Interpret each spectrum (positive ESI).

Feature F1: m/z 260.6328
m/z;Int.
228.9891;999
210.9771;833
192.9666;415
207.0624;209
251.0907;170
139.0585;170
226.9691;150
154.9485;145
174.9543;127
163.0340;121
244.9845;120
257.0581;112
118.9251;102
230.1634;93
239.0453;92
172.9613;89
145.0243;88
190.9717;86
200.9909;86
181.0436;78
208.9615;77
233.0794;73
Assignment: Reads as inorganic or metal-containing ion. This scan alone may not settle the call. RT 7.5 min.

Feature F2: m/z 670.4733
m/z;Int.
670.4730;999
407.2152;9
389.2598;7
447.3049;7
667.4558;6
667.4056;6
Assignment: Tentative composition C35H70NNaO7P+. Another ion of the same compound would help confirm this. RT 8.8 min.

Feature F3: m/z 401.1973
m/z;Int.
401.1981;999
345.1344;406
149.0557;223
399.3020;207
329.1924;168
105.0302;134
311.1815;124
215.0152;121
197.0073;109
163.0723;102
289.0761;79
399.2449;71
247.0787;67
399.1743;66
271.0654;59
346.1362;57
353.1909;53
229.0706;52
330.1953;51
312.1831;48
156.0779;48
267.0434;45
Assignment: Mass differences fit CH4S to 353.1909, C4H8 to 345.1344. RT 6.3 min.

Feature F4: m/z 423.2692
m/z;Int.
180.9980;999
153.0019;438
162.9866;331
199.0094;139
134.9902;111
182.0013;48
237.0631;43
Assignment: Ranked ion formulas (unconfirmed): C23H39N2O3S+ (90% of fragment height). RT 7.4 min.

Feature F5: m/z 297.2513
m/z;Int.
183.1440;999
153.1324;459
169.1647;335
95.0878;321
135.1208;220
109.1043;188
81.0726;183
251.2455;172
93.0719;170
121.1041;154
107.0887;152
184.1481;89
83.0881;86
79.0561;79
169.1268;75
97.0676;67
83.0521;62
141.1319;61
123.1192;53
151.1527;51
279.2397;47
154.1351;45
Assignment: Mass differences fit CH2O2 to 251.2455. By mass alone: 93.0719 C7H9+, 79.0561 C6H7+. RT 7.1 min.

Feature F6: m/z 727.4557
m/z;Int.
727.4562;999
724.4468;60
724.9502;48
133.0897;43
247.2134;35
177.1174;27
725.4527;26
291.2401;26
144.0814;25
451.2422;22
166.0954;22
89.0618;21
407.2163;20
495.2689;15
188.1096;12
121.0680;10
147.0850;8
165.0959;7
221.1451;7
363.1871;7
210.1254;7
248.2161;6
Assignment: Tentative composition C37H68NaO12+. Another ion of the same compound would help confirm this. RT 6.9 min.

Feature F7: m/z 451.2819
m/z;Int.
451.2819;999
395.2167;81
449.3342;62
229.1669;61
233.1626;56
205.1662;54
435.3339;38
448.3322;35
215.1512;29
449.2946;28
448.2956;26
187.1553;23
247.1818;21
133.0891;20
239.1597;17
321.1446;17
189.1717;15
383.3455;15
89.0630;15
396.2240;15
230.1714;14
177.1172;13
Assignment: Mass differences fit C4H8 to 395.2167. RT 7.8 min.

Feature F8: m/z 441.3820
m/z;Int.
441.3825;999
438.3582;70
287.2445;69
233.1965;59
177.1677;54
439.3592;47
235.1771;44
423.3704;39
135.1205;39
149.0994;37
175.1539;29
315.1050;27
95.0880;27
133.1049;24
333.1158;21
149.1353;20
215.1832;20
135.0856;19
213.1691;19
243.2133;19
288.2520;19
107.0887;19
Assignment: Mass differences fit H2O to 423.3704. Ranked ion formulas (unconfirmed): C24H49N4O3+ (45% of fragment height). RT 8.9 min.

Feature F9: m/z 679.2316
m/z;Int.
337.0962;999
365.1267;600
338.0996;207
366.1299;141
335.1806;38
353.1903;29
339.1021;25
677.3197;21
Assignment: Ranked ion formulas (unconfirmed): C43H35O8+ (90% of fragment height). RT 6.5 min.

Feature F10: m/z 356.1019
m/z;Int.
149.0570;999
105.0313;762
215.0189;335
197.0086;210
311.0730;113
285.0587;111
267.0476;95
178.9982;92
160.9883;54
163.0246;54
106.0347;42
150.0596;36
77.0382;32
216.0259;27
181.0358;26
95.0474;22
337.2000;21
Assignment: Ranked ion formulas (unconfirmed): C16H17F3N3OS+ (98% of fragment height). Top candidate: [M+H]+ of C16H16F3N3OS. If C16H17F3N3OS+: assigned ions: 285.0587 C14H12F3OS+, 267.0476 C14H10F3S+, 160.9883 C6H3F2OS+, 149.0570 C7H8F3+. RT 6.1 min.

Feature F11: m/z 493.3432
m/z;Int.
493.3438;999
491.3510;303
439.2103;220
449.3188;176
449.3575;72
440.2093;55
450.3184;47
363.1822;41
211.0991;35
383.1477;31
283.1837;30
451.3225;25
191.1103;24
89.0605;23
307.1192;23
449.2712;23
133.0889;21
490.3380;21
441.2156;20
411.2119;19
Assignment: Mass differences fit CO2 to 449.3575. By mass alone: 89.0605 C4H9O2+. RT 8.0 min.

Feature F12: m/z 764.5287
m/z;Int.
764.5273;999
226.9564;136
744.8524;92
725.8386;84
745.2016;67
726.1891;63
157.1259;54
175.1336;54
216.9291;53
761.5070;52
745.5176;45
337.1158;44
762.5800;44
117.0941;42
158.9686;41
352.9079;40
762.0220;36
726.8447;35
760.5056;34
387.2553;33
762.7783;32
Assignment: Tentative composition C43H75NO8P+. This scan alone may not settle the call. RT 9.7 min.

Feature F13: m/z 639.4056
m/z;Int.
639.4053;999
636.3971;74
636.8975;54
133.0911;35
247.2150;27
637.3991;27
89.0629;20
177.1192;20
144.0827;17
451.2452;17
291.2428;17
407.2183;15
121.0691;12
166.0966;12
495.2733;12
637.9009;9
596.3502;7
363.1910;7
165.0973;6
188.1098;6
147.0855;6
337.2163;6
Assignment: Composition C33H60NaO10+; not identified further. Another ion of the same compound would help confirm this. RT 6.9 min.

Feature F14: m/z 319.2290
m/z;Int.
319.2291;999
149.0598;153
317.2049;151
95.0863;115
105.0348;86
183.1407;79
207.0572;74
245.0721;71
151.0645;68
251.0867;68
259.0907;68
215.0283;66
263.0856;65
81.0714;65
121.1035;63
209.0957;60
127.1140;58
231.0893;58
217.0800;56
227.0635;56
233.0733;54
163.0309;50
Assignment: Tentative composition C20H31O3+. This scan alone may not settle the call. RT 7.0 min.

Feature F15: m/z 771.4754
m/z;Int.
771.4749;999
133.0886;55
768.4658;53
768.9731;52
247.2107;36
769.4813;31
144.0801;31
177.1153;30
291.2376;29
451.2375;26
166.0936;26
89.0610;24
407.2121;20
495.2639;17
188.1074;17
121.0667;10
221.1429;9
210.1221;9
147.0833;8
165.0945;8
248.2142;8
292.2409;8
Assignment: By mass alone: 89.0610 C4H9O2+. RT 6.9 min.

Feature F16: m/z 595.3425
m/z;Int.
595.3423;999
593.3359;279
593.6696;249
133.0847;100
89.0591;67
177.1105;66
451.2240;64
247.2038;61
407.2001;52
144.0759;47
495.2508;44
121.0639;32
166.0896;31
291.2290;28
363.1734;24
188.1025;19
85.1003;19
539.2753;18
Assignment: By mass alone: 89.0591 C4H9O2+, 85.1003 C6H13+. RT 6.8 min.

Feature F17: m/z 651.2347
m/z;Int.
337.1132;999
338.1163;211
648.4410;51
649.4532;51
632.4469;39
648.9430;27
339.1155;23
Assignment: Ranked ion formulas (unconfirmed): C31H39O15+ (64% of fragment height). RT 9.0 min.

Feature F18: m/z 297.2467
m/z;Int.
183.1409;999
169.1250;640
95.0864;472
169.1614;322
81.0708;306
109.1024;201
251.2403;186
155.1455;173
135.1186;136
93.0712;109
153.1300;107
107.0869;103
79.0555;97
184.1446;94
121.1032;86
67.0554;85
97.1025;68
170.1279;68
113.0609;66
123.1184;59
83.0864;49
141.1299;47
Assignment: Tentative composition C18H33O3+. Much of the strong signal is not assigned to this ion. RT 7.0 min.

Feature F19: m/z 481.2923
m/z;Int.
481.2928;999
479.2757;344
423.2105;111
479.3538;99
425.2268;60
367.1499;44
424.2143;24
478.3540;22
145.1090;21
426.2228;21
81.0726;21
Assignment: Mass differences fit C4H8 to 425.2268. Ranked ion formulas (unconfirmed): C25H41N2O7+ (63% of fragment height). RT 8.2 min.

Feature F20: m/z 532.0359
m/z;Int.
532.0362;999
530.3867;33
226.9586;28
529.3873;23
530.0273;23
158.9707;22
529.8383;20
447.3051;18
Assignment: Reads as inorganic or metal-containing ion. This scan alone may not settle the call. RT 9.6 min.

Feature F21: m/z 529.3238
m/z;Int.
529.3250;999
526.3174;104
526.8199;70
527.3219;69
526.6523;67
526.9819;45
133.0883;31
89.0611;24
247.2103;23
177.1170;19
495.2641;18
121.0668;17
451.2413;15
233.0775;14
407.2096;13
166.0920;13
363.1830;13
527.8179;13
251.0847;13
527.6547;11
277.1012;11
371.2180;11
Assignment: Tentative composition C26H51NaO7P+. Another ion of the same compound would help confirm this. RT 7.0 min.

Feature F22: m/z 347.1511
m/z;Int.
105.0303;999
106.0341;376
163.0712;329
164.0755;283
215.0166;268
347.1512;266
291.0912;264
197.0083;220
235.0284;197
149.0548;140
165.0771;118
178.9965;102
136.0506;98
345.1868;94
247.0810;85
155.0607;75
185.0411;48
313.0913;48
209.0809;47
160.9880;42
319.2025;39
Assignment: Tentative composition C19H23O6+. This spectrum alone may not be enough to confirm it. Much of the strong signal is not assigned to this ion. RT 6.5 min.

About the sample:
Source: Homo sapiens
Acquired on: impact
Sample: extract: methanol-water (1:1); method: C18 reverse phase, positive ESI, Bruker Maxis Impact; clinical group: type 1 diabetes; material: feces
Title: SEED Grants - - Fecal
